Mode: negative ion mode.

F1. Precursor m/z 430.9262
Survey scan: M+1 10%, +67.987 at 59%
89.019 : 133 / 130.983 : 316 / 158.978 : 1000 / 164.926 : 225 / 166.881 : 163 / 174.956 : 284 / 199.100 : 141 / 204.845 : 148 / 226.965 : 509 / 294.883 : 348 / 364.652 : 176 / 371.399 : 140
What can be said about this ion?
Likely inorganic or metal-containing ion. (p = 0.80). Retention time: 12.1 min. Collision energy 35.

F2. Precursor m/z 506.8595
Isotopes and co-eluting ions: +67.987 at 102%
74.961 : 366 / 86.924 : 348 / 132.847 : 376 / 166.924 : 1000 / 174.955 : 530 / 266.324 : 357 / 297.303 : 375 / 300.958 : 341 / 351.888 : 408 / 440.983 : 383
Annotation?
Likely inorganic or metal-containing ion. (p = 0.65). Retention time: 12.3 min. Collision energy 35.

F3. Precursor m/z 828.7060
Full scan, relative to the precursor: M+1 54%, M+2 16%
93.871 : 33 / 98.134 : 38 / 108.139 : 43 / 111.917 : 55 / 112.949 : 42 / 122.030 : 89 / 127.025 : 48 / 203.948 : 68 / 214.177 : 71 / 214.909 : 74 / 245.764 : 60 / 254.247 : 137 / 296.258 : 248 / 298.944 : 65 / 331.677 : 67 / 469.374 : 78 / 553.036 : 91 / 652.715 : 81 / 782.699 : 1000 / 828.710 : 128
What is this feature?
Ion formula probably C52H94NO6-. This scan alone may not settle the call. (p = 0.70). Retention time: 11.3 min. Collision energy 35.
Annotated peaks: 127.025 C2H7O6- | 254.247 C16H32NO- | 296.258 C18H34NO2- | 782.699 C51H92NO4- loss of CH2O2 | 828.710 C52H94NO6- precursor

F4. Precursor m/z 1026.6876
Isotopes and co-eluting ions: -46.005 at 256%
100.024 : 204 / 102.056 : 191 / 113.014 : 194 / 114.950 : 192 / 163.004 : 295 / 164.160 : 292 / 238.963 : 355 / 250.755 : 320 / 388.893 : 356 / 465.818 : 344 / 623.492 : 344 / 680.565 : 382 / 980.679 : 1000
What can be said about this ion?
Precursor loses CH2O2 to 980.679. Retention time: 12.4 min. Collision energy 35.

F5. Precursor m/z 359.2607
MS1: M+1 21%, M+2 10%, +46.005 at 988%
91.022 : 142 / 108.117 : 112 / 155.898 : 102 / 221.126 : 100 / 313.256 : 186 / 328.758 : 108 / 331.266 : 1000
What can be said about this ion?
Precursor loses CO to 331.266, CH2O2 to 313.256. Formula candidates: C23H35O3-, score 0.60; C20H39O3S-, score 0.20. If C23H35O3-: main product ions: 331.266 C22H35O2-, 313.256 C22H33O-. Retention time: 12.0 min. Collision energy 35.

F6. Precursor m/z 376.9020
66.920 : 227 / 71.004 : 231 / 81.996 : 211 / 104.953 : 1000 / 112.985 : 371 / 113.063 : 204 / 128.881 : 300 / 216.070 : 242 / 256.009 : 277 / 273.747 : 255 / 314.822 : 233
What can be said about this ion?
Likely inorganic or metal-containing ion. (p = 0.65) The spectrum may be mixed. Retention time: 14.6 min. Collision energy 35.

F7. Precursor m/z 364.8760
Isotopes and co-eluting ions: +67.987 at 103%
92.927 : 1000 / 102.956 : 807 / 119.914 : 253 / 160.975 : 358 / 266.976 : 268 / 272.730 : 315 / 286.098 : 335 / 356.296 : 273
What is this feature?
Probably not a sample metabolite as such: salt cluster ion, C4O4Cl2F6Na3-. (p = 0.79). Retention time: 13.0 min. Collision energy 35.

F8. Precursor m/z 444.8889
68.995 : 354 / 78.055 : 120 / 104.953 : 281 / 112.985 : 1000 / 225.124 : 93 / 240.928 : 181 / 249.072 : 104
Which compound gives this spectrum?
Likely inorganic or metal-containing ion. (p = 0.80) The spectrum may be mixed. Retention time: 14.6 min. Collision energy 35.

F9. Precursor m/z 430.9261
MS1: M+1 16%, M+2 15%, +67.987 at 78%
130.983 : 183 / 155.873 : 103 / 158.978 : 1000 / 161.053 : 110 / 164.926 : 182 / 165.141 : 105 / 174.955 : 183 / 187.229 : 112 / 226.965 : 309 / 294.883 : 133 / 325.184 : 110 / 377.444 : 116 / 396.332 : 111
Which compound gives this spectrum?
Likely inorganic or metal-containing ion. (p = 0.80). Retention time: 11.6 min. Collision energy 35.

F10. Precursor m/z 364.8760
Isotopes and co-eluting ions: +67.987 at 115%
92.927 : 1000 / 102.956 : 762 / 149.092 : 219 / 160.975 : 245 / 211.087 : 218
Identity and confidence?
Likely inorganic or metal-containing ion. (p = 0.65). Retention time: 13.9 min. Collision energy 35.

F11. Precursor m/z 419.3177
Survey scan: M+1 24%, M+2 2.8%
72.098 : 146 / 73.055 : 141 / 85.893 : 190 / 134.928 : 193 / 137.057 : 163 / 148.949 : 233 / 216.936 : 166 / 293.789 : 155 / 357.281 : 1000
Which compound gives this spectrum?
Formula candidates: C26H43O4-, score 0.13. Retention time: 14.2 min. Collision energy 35.

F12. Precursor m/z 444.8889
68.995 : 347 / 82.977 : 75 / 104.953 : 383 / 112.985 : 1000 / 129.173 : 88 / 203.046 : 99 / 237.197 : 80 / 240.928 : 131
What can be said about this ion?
Likely inorganic or metal-containing ion. (p = 0.80) The spectrum may be mixed. Retention time: 13.8 min. Collision energy 35.

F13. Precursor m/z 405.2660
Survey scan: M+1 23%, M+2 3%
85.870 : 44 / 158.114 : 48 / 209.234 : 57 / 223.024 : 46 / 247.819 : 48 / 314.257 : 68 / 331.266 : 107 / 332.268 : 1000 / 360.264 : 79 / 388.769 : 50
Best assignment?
Precursor loses C2H2O3 to 331.266. Formula candidates: C24H37O5-, score 0.22. Retention time: 11.9 min. Collision energy 35.

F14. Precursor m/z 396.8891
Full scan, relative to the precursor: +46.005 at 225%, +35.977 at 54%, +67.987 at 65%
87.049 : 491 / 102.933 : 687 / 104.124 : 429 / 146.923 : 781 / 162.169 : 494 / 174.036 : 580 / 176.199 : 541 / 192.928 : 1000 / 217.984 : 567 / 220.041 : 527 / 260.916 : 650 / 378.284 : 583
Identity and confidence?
Likely inorganic or metal-containing ion. This scan alone may not settle the call. (p = 0.77). Retention time: 11.4 min. Collision energy 35.

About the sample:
MS platform: Obitrap ID-X Tribrid
Run details: run type: pooled QC; method: HILIC, negative ESI, metabolomics; material: Bone
Data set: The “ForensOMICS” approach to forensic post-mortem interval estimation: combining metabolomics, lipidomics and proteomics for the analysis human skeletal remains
